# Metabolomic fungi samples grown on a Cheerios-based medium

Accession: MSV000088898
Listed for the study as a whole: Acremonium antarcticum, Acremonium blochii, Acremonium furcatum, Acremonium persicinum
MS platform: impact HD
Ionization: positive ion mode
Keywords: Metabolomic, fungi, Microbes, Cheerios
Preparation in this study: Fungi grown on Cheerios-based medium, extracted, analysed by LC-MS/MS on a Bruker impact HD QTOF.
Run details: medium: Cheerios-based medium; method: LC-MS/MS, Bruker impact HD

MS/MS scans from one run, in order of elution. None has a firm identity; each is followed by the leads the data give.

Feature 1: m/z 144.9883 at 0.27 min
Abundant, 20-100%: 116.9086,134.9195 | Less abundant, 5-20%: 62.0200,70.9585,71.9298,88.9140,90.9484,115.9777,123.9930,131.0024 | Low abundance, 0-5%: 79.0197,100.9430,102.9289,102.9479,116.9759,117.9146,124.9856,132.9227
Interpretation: Reads as inorganic or metal-containing ion.

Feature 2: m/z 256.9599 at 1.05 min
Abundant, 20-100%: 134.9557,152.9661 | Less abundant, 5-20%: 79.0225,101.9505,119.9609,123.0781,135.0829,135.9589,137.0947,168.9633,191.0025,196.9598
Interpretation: Reads as inorganic or metal-containing ion.

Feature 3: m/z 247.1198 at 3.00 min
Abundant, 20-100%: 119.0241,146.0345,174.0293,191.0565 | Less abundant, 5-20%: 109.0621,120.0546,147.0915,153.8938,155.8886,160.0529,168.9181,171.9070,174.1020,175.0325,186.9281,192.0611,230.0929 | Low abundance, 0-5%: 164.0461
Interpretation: Tentative composition C12H15N4O2+.
Assigned peaks: 120.0546: C6H6N3+; 146.0345: C7H4N3O+; 147.0915: C9H11N2+; 164.0461: C7H6N3O2+ (loss of C5H9N); 174.1020: C10H12N3+ (loss of C2H3NO2); 191.0565: C8H7N4O2+ (loss of C4H8); 230.0929: C12H12N3O2+ (loss of NH3)

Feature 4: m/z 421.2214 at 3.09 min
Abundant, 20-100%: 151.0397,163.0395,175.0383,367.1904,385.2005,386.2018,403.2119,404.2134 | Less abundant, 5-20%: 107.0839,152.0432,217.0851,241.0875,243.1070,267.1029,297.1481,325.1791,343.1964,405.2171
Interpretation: C23H33O7+; most likely C23H32O7 as [M+H]+. No structure assigned.
Assigned peaks: 151.0397: C8H7O3+; 163.0395: C9H7O3+; 175.0383: C10H7O3+; 217.0851: C13H13O3+; 325.1791: C21H25O3+ (loss of C2H8O4); 367.1904: C23H27O4+ (loss of 3 H2O); 385.2005: C23H29O5+ (loss of 2 H2O); 403.2119: C23H31O6+ (loss of H2O)

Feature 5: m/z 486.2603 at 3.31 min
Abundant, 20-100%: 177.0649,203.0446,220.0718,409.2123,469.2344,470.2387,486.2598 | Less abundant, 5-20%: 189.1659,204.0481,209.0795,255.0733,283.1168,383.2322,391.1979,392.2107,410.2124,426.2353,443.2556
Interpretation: Tentative composition C26H36N3O6+.
Assigned peaks: 177.0649: C9H9N2O2+; 203.0446: C10H7N2O3+; 220.0718: C10H10N3O3+; 283.1168: C14H19O6+; 383.2322: C23H31N2O3+; 409.2123: C24H29N2O4+ (loss of C2H7NO2); 426.2353: C24H32N3O4+ (loss of C2H4O2); 443.2556: C25H35N2O5+ (loss of HNCO); 469.2344: C26H33N2O6+ (loss of NH3); 486.2598: C26H36N3O6+ precursor

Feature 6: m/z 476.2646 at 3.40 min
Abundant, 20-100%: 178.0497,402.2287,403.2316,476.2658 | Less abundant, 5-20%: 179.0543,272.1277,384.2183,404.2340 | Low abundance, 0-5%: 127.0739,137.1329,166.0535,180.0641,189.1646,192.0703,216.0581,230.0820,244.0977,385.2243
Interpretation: Tentative composition C26H38NO7+.
Assigned peaks: 178.0497: C9H8NO3+; 180.0641: C9H10NO3+; 230.0820: C13H12NO3+; 272.1277: C16H18NO3+; 384.2183: C23H30NO4+ (loss of C3H8O3); 402.2287: C23H32NO5+ (loss of C3H6O2); 476.2658: C26H38NO7+ precursor

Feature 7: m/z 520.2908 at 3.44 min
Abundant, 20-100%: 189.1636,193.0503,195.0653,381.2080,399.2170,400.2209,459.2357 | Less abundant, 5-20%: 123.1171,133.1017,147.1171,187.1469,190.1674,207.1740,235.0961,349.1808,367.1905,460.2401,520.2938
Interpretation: Fragments with one fitting formula: 147.1171 C11H15+, 133.1017 C10H13+, 123.1171 C9H15+. No formula scored well. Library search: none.

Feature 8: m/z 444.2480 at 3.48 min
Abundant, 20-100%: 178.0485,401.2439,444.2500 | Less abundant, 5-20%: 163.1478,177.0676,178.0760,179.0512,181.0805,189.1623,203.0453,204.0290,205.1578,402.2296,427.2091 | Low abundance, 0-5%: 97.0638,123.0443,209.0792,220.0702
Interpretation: Mass differences fit HNCO to 401.2439. Fragments with one fitting formula: 163.1478 C12H19+. No formula scored well. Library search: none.

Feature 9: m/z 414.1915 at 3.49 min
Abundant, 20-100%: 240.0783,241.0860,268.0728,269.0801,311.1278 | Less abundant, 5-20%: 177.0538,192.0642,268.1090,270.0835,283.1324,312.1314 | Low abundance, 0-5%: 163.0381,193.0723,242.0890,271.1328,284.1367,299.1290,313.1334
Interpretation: Tentative composition C23H28NO6+.
Assigned peaks: 177.0538: C10H9O3+; 192.0642: C10H10NO3+; 241.0860: C15H13O3+; 269.0801: C16H13O4+; 283.1324: C18H19O3+; 311.1278: C19H19O4+

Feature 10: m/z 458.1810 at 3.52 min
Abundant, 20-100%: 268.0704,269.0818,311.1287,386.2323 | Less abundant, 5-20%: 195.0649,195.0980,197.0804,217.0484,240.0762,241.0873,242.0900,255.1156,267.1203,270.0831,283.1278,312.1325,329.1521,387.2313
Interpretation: Tentative composition C23H25N5NaO4+. This ion alone may not settle the call.
Assigned peaks: 241.0873: C15H13O3+; 267.1203: C13H16N4NaO+

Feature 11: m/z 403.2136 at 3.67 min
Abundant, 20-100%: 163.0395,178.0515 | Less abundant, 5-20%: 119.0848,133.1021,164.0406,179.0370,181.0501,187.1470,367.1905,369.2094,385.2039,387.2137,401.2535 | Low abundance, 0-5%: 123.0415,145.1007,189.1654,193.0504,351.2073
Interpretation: C23H31O6+; most likely C23H30O6 as [M+H]+. No structure assigned.
Assigned peaks: 119.0848: C9H11+; 133.1021: C10H13+; 145.1007: C11H13+; 163.0395: C9H7O3+; 181.0501: C9H9O4+; 187.1470: C14H19+; 367.1905: C23H27O4+ (loss of 2 H2O); 385.2039: C23H29O5+ (loss of H2O)

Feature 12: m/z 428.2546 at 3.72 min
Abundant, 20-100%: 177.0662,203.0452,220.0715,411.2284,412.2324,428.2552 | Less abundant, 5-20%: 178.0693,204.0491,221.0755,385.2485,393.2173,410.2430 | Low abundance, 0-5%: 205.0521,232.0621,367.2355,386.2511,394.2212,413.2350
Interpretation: C24H34N3O4+; most likely C24H33N3O4 as [M+H]+. No structure assigned.
Assigned peaks: 177.0662: C9H9N2O2+; 203.0452: C10H7N2O3+; 220.0715: C10H10N3O3+; 385.2485: C23H33N2O3+ (loss of HNCO); 393.2173: C24H29N2O3+ (loss of H2O + NH3); 410.2430: C24H32N3O3+ (loss of H2O); 411.2284: C24H31N2O4+ (loss of NH3); 428.2552: C24H34N3O4+ precursor

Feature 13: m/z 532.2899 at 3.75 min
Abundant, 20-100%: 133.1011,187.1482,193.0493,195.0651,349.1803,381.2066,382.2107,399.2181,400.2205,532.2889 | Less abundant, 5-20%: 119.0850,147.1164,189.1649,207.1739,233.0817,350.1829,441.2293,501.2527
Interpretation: Mass differences fit C3H9NO2 to 441.2293. Fragments with one fitting formula: 133.1011 C10H13+. No formula scored well. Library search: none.

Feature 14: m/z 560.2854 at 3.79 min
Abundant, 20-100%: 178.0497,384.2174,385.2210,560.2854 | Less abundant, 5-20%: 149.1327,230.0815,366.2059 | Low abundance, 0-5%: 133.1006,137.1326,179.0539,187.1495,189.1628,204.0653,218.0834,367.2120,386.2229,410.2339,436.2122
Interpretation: Fragments with one fitting formula: 149.1327 C11H17+. Tentative formulas, best first: C30H42NO9+ (score 0.23, explains 97%). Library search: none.

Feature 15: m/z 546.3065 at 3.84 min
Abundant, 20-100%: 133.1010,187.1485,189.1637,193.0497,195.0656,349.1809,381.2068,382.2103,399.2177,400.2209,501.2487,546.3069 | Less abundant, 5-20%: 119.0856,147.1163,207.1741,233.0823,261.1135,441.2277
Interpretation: Tentative composition C30H44NO8+.
Assigned peaks: 119.0856: C9H11+; 133.1010: C10H13+; 147.1163: C11H15+; 187.1485: C14H19+; 189.1637: C14H21+; 193.0497: C10H9O4+; 195.0656: C10H11O4+; 207.1741: C14H23O+; 233.0823: C13H13O4+; 261.1135: C15H17O4+; 381.2068: C24H29O4+; 399.2177: C24H31O5+; 441.2277: C26H33O6+; 501.2487: C28H37O8+ (loss of C2H7N); 546.3069: C30H44NO8+ precursor

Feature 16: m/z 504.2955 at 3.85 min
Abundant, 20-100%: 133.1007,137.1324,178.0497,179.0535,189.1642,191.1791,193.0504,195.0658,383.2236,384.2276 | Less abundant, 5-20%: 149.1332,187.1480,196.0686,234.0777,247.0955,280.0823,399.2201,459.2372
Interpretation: Mass differences fit C2H7N to 459.2372. Tentative formulas, best first: C28H42NO7+ (score 0.62, explains 88%). Under C28H42NO7+: peaks explained: 459.2372 C26H35O7+, 383.2236 C24H31O4+, 280.0823 C13H14NO6+, 247.0955 C14H15O4+, 234.0777 C12H12NO4+, 195.0658 C10H11O4+, 193.0504 C10H9O4+, 191.1791 C14H23+, 189.1642 C14H21+, 187.1480 C14H19+, 178.0497 C9H8NO3+, 149.1332 C11H17+, 137.1324 C10H17+, 133.1007 C10H13+. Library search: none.

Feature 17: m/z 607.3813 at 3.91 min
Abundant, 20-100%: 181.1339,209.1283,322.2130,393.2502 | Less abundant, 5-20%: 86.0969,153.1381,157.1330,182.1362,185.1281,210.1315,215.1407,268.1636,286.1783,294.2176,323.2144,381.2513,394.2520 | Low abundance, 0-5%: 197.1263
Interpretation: Tentative composition C30H51N6O7+.
Assigned peaks: 86.0969: C5H12N+; 153.1381: C9H17N2+; 157.1330: C8H17N2O+; 181.1339: C10H17N2O+; 185.1281: C9H17N2O2+; 209.1283: C11H17N2O2+; 215.1407: C10H19N2O3+; 294.2176: C16H28N3O2+; 322.2130: C17H28N3O3+; 393.2502: C20H33N4O4+
Possible structures for C30H50N6O7 [M+H]+ (probability): fusahexin, CC(C)CC1NC(=O)C(C)NC(=O)C(CC(C)C)NC(=O)C(CC(C)C)NC(=O)C2CCC3OC(C)C(NC1=O)C(=O)N32, p=0.10; CCC(C)C1NC(=O)C2CC=CN2C(=O)C(C(C)O)NC(=O)C(CC(C)C)NC(=O)C(C)NC(=O)C(CC(C)C)NC1=O (in silico), p=0.07; none of these, p=0.83

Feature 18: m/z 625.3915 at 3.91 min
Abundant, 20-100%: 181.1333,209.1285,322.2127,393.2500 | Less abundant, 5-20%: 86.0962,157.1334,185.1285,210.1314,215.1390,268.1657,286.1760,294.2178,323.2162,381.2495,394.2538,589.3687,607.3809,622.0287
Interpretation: Tentative composition C30H53N6O8+.
Assigned peaks: 86.0962: C5H12N+; 157.1334: C8H17N2O+; 181.1333: C10H17N2O+; 185.1285: C9H17N2O2+; 209.1285: C11H17N2O2+; 215.1390: C10H19N2O3+; 268.1657: C13H22N3O3+; 286.1760: C13H24N3O4+; 294.2178: C16H28N3O2+; 322.2127: C17H28N3O3+; 589.3687: C30H49N6O6+ (loss of 2 H2O); 607.3809: C30H51N6O7+ (loss of H2O)

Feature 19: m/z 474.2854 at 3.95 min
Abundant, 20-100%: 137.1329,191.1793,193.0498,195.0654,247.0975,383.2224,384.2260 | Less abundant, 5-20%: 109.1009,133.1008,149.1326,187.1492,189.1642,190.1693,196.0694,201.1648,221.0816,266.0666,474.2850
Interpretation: C27H40NO6+; most likely C27H36O6 as [M+NH4]+. No structure assigned.
Assigned peaks: 109.1009: C8H13+; 133.1008: C10H13+; 137.1329: C10H17+; 149.1326: C11H17+; 187.1492: C14H19+; 189.1642: C14H21+; 191.1793: C14H23+; 193.0498: C10H9O4+; 195.0654: C10H11O4+; 201.1648: C15H21+; 221.0816: C12H13O4+; 247.0975: C14H15O4+; 266.0666: C12H12NO6+; 383.2224: C24H31O4+ (loss of C3H9NO2); 474.2850: C27H40NO6+ precursor

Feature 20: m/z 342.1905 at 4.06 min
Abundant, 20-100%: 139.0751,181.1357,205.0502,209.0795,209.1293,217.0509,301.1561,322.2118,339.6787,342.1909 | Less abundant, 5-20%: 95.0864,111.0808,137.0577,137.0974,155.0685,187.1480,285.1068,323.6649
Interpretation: Fragments with one fitting formula: 137.0974 C9H13O+, 95.0864 C7H11+. No formula scored well. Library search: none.

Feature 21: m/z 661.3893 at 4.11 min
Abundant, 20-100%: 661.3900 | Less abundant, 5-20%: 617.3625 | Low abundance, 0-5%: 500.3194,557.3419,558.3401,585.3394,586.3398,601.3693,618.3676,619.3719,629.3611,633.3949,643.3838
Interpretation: C31H54N6NaO8+; most likely C31H54N6O8 as [M+Na]+. No structure assigned.
Assigned peaks: 601.3693: C29H50N6NaO6+ (loss of C2H4O2); 629.3611: C30H50N6NaO7+ (loss of CH4O); 633.3949: C30H54N6NaO7+ (loss of CO); 643.3838: C31H52N6NaO7+ (loss of H2O); 661.3900: C31H54N6NaO8+ precursor

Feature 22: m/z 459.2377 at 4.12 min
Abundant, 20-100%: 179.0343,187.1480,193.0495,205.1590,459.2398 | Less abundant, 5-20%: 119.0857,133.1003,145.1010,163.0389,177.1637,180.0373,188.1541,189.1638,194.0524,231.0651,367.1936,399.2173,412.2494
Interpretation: C26H35O7+; most likely C26H34O7 as [M+H]+. No structure assigned.
Assigned peaks: 119.0857: C9H11+; 133.1003: C10H13+; 145.1010: C11H13+; 163.0389: C9H7O3+; 177.1637: C13H21+; 179.0343: C9H7O4+; 187.1480: C14H19+; 189.1638: C14H21+; 193.0495: C10H9O4+; 205.1590: C14H21O+; 231.0651: C13H11O4+; 399.2173: C24H31O5+ (loss of C2H4O2); 459.2398: C26H35O7+ precursor

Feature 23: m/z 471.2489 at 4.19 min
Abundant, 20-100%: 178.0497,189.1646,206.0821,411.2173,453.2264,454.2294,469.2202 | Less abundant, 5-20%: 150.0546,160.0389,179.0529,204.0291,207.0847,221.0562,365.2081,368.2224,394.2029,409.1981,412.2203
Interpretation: C26H35N2O6+; most likely C26H34N2O6 as [M+H]+. No structure assigned. A better scan would help confirm this.
Assigned peaks: 150.0546: C8H8NO2+; 160.0389: C9H6NO2+; 178.0497: C9H8NO3+; 189.1646: C14H21+; 204.0291: C10H6NO4+; 206.0821: C11H12NO3+; 221.0562: C10H9N2O4+; 368.2224: C23H30NO3+; 394.2029: C24H28NO4+ (loss of C2H7NO2); 409.1981: C25H29O5+ (loss of CH6N2O); 411.2173: C25H31O5+ (loss of CH4N2O)

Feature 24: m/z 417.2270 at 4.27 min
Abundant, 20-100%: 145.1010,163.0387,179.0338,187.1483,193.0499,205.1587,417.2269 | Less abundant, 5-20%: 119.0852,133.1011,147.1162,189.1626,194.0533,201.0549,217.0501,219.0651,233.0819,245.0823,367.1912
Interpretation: C24H33O6+; most likely C24H32O6 as [M+H]+. No structure assigned.
Assigned peaks: 119.0852: C9H11+; 133.1011: C10H13+; 145.1010: C11H13+; 147.1162: C11H15+; 163.0387: C9H7O3+; 179.0338: C9H7O4+; 187.1483: C14H19+; 189.1626: C14H21+; 193.0499: C10H9O4+; 201.0549: C12H9O3+; 205.1587: C14H21O+; 217.0501: C12H9O4+; 219.0651: C12H11O4+; 233.0819: C13H13O4+; 245.0823: C14H13O4+; 367.1912: C23H27O4+ (loss of CH6O2); 417.2269: C24H33O6+ precursor

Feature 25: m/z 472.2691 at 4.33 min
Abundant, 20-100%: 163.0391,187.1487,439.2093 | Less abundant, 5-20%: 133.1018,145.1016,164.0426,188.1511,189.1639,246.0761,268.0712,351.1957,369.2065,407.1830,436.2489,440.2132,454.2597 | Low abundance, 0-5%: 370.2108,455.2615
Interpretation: Tentative composition C27H38NO6+.
Assigned peaks: 133.1018: C10H13+; 145.1016: C11H13+; 163.0391: C9H7O3+; 187.1487: C14H19+; 189.1639: C14H21+; 246.0761: C13H12NO4+; 351.1957: C23H27O3+; 369.2065: C23H29O4+; 436.2489: C27H34NO4+ (loss of 2 H2O); 454.2597: C27H36NO5+ (loss of H2O)
